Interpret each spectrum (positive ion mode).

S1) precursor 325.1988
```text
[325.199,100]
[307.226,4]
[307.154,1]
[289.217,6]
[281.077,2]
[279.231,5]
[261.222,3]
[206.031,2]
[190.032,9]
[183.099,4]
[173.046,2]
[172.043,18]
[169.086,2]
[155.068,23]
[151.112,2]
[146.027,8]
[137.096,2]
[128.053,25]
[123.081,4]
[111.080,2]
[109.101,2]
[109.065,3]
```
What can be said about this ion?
Ion formula probably C16H30NaO5+. This scan alone may not settle the call. Observed at 7.0 min.

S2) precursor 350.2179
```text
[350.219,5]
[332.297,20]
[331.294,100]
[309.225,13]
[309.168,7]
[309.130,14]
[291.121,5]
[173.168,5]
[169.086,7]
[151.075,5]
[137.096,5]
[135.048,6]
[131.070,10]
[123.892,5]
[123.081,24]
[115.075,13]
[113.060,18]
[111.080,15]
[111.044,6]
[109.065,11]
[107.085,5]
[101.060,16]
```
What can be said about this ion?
Small ions: 123.081 C8H11O+, 113.060 C6H9O2+, 101.060 C5H9O2+. Observed at 7.0 min.

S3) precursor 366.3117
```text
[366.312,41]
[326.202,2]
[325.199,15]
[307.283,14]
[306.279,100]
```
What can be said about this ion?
C21H40N3O2+; most likely C21H39N3O2 as [M+H]+. No structure assigned. Observed at 7.0 min.
Chance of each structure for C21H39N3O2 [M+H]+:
C=C(CCC(C)C)C1CCC(C)(O)C2CCC(O)(CCNC(=N)N)C2C1 (in silico), p=8%
2-[2-(carbamoylamino)ethenyl]octadec-9-enamide, CCCCCCCCC=CCCCCCCC(C=CNC(N)=O)C(N)=O, p=3%
not listed, p=89%

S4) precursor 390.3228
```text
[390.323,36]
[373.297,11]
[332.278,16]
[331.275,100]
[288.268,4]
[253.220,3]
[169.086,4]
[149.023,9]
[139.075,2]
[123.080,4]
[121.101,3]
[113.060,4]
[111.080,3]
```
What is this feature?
Ion formula probably C22H40N5O+. Observed at 6.4 min.

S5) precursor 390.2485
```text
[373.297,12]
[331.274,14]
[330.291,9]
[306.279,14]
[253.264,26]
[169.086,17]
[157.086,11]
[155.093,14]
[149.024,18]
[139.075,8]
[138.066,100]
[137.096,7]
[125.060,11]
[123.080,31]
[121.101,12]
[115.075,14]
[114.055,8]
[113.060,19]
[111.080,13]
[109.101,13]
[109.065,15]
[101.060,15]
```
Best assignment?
C19H36NO7+; most likely C19H32O7 as [M+NH4]+. No structure assigned. This scan alone may not settle the call. Observed at 6.8 min.

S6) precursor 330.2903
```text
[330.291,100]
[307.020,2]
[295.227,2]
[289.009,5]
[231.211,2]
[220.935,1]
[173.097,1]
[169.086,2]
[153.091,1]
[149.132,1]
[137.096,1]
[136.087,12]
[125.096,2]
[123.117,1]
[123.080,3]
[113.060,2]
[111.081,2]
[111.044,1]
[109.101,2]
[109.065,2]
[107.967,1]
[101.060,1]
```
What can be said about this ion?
Small ions: 136.087 C7H10N3+, 123.080 C8H11O+, 109.101 C8H13+. Observed at 6.8 min.

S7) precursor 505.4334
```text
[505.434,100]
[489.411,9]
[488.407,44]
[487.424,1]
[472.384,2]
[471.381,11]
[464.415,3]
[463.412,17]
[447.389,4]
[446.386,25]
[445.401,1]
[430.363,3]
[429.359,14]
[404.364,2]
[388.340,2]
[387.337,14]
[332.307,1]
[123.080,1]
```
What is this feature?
Candidate ion formulas, none certain: C26H57N4O5+ (score 0.10, explains 70%). Neutral losses: NH3 to 488.407. Observed at 6.3 min.

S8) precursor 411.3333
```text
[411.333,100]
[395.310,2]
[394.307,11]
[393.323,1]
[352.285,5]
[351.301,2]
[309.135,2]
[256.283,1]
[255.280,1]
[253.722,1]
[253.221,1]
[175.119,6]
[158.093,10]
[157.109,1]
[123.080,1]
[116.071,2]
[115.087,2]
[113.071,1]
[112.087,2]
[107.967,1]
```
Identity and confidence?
Tentatively the lipid FA 16:1 amide of arginine (C22H42N4O3, [M+H]+). Observed at 6.5 min.

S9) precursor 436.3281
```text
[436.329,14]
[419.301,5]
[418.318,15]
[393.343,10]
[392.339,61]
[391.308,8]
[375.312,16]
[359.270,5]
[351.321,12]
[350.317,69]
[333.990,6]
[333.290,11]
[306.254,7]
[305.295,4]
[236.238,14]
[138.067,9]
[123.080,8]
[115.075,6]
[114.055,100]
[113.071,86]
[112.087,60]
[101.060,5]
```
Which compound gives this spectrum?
Ion formula probably C23H42N5O3+. Observed at 6.5 min.
Chance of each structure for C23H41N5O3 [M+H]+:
NC(N)=NCC(=CC(=O)O)C(CCCCCCCCCCCCCO)NC1=NC=CC1, p=23%
not listed, p=77%

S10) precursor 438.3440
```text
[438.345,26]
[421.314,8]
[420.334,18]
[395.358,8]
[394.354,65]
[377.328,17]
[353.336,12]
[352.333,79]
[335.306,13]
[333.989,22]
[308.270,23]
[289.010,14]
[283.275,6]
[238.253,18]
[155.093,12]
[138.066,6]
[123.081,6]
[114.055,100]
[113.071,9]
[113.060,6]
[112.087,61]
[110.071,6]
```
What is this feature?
Ion formula probably C23H44N5O3+. Observed at 7.0 min.

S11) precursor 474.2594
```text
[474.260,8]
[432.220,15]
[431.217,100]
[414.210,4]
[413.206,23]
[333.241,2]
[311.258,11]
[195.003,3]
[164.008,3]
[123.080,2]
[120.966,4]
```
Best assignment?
Tentatively the lipid LPE 16:1 (C21H42NO7P, [M+Na]+). Observed at 6.9 min.

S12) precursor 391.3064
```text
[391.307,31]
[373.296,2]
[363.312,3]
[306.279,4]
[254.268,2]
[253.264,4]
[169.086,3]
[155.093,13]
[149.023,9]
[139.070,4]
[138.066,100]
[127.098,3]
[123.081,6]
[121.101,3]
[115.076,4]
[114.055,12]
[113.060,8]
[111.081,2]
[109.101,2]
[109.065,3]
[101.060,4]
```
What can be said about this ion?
Candidate ion formulas, none certain: C22H39N4O2+ (score 0.78, explains 84%). The first would be C22H38N4O2 as [M+H]+. Small ions: 155.093 C6H11N4O+, 138.066 C6H8N3O+, 114.055 C5H8NO2+. Observed at 6.8 min.

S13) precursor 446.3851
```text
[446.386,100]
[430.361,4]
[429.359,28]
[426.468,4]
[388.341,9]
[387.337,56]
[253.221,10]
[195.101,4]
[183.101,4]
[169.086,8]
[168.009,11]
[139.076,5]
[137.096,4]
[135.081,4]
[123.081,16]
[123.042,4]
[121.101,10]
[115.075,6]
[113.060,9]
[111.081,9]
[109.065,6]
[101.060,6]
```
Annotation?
Ion formula probably C26H48N5O+. Observed at 6.6 min.

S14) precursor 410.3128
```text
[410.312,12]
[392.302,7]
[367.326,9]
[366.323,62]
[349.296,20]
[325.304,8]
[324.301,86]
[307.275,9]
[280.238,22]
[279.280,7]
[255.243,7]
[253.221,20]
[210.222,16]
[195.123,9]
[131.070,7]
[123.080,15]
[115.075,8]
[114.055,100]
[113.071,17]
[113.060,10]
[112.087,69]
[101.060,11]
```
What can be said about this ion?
Candidate ion formulas, none certain: C21H40N5O3+ (score 0.88, explains 85%). The first would be C21H39N5O3 as [M+H]+. Neutral losses: CO2 to 366.323. Small ions: 114.055 C5H8NO2+, 113.071 C5H9N2O+, 112.087 C5H10N3+. Observed at 6.2 min.

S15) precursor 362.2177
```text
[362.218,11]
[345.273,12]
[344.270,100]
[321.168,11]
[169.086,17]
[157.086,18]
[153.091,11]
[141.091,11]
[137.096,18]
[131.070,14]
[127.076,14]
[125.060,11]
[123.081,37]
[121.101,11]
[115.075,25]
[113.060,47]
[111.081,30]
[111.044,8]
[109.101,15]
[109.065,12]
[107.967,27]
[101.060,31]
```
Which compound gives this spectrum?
C17H32NO7+; most likely C17H28O7 as [M+NH4]+. No structure assigned. Observed at 6.7 min.

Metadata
Species: Pseudomonas sp. GV071
Acquired on: Q Exactive
Method: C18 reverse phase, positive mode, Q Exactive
Material: culture supernatant
Strain: Pseudomonas sp. GV071
Extract: methanol-water (1:1)
Medium: R2A
Project: Populus trees 153 microbial isolates
